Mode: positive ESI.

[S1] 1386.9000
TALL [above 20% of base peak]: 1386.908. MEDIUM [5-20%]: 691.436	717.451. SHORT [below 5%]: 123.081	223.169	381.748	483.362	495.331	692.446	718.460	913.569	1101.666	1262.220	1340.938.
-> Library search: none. Formula: undetermined. By mass alone: 123.081 C8H11O+. Elutes at 15.3 min.

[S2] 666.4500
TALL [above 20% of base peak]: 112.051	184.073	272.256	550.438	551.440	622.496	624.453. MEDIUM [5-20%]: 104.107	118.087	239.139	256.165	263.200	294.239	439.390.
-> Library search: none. Formula: undetermined. By mass alone: 118.087 C5H12NO2+, 112.051 C4H6N3O+, 104.107 C5H14NO+. Elutes at 15.2 min.

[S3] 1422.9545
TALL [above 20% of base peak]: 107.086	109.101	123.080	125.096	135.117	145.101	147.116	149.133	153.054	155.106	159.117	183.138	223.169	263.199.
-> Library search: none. Formula: undetermined. By mass alone: 149.133 C11H17+, 145.101 C11H13+, 135.117 C10H15+, 109.101 C8H13+, 107.086 C8H11+. Elutes at 15.3 min.

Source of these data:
Species: Theonella swinhoei
Acquired on: Q Exactive
Preparation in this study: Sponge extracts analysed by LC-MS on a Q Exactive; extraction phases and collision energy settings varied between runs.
Material: sponge tissue
Study: Theonella swinhoei (white chemotype)
